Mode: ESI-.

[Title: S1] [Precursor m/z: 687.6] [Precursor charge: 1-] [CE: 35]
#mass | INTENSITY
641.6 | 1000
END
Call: Reads as inorganic or metal-containing ion. A better scan would help confirm this. Elutes at 3018 s.

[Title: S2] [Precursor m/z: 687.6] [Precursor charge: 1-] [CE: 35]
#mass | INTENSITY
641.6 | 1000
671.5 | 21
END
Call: Reads as inorganic or metal-containing ion. A better scan would help confirm this. Elutes at 3020 s.

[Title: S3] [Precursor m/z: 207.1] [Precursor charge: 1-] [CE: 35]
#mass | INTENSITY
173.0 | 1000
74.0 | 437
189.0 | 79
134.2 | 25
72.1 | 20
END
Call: Ion formula probably C10H11N2OS-. May be an in-source fragment. Elutes at 3024 s.

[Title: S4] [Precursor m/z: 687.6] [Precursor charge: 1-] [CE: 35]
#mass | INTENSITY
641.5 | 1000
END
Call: Reads as inorganic or metal-containing ion. A better scan would help confirm this. Elutes at 3024 s.

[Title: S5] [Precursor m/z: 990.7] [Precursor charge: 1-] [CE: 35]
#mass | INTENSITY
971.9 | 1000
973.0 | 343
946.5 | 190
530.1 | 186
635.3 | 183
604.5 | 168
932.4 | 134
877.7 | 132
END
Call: Ion formula probably C56H97NO11P-. A better scan would help confirm this. Elutes at 3024 s.

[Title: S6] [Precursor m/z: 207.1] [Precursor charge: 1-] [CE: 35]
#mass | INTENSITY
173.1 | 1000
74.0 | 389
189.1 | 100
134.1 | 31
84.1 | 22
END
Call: Ion formula probably C10H11N2OS-. May be an in-source fragment. Elutes at 3025 s.

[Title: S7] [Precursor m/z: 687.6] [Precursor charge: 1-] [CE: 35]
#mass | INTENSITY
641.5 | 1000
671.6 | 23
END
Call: Reads as inorganic or metal-containing ion. A better scan would help confirm this. Elutes at 3026 s.

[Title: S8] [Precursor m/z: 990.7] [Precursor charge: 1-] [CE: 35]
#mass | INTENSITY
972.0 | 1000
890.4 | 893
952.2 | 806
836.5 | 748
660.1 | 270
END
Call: Ion formula probably C56H97NO11P-. A better scan would help confirm this. Elutes at 3026 s.

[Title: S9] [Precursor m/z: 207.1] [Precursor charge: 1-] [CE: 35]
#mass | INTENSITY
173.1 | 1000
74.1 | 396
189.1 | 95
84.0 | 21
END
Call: Ion formula probably C10H11N2OS-. May be an in-source fragment. Elutes at 3027 s.

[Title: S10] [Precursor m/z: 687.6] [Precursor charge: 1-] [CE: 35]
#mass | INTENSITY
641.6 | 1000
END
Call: Reads as inorganic or metal-containing ion. A better scan would help confirm this. Elutes at 3028 s.

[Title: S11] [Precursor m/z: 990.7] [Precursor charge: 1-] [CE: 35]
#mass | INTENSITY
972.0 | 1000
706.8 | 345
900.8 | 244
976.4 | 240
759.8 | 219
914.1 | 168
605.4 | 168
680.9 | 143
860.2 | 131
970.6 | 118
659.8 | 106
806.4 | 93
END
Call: Ion formula probably C56H97NO11P-. A better scan would help confirm this. Elutes at 3028 s.

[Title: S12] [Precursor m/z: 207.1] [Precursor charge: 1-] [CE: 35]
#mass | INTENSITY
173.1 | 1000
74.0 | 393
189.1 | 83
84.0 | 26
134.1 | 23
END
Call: Ion formula probably C10H11N2OS-. May be an in-source fragment. Elutes at 3029 s.

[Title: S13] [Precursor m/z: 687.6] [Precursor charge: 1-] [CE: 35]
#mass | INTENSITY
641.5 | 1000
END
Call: Reads as inorganic or metal-containing ion. A better scan would help confirm this. Elutes at 3029 s.

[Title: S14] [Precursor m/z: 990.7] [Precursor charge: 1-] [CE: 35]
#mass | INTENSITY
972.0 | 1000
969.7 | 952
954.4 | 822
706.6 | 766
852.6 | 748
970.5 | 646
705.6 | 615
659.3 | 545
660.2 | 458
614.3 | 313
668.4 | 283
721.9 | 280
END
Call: Ion formula probably C56H97NO11P-. A better scan would help confirm this. Elutes at 3029 s.

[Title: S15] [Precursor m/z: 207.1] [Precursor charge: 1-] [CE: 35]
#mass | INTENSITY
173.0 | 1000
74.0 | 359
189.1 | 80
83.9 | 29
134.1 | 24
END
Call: Ion formula probably C10H11N2OS-. May be an in-source fragment. Elutes at 3031 s.

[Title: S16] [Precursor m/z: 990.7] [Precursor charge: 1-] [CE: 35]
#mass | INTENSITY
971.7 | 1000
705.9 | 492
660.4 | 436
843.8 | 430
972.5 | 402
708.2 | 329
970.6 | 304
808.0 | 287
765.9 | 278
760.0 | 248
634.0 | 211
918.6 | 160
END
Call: Ion formula probably C56H97NO11P-. A better scan would help confirm this. Elutes at 3031 s.

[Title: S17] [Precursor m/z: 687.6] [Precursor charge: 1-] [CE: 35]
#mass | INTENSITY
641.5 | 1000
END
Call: Reads as inorganic or metal-containing ion. A better scan would help confirm this. Elutes at 3032 s.

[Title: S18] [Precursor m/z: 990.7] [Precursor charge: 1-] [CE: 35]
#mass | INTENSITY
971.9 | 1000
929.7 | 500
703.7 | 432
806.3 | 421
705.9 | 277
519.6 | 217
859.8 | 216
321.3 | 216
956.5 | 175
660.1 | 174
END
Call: Ion formula probably C56H97NO11P-. A better scan would help confirm this. Elutes at 3033 s.

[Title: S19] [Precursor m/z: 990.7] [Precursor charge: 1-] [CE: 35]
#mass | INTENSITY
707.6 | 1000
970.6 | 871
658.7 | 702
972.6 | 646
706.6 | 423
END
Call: Ion formula probably C56H97NO11P-. Elutes at 3035 s.

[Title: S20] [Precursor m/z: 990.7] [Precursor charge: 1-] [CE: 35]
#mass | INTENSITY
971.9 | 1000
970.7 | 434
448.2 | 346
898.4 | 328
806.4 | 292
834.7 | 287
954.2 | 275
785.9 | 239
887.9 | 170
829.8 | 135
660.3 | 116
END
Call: Ion formula probably C56H97NO11P-. A better scan would help confirm this. Elutes at 3037 s.

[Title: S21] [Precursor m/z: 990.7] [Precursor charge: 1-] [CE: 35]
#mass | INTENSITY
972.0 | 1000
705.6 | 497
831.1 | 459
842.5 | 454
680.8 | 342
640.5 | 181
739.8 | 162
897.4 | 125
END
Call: Ion formula probably C56H97NO11P-. A better scan would help confirm this. Elutes at 3038 s.

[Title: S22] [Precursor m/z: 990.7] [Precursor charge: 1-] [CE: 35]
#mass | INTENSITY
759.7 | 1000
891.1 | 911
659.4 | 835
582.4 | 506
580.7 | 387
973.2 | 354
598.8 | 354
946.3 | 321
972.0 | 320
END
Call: Ion formula probably C56H97NO11P-. A better scan would help confirm this. Elutes at 3040 s.

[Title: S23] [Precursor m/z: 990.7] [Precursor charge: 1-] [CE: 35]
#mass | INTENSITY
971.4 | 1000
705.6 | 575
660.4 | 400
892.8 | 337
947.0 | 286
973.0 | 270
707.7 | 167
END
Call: Ion formula probably C56H97NO11P-. A better scan would help confirm this. Elutes at 3042 s.

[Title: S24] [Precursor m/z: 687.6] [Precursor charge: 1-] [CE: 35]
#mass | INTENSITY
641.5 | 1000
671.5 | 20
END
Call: Reads as inorganic or metal-containing ion. A better scan would help confirm this. Elutes at 3044 s.

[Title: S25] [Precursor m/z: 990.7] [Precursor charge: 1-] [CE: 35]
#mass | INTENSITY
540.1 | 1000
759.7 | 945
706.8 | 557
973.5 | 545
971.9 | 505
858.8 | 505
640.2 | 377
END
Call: Ion formula probably C56H97NO11P-. A better scan would help confirm this. Elutes at 3044 s.

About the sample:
Listed for the study as a whole: Jatropha curcas, blank sample
Acquired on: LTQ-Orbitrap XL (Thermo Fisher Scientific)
This injection: isolate: KDRI2022_SE15_JC0001; organism: Jatropha curcas; tissue: fruit; dev stage: stage 1 (female flower-buds)
Data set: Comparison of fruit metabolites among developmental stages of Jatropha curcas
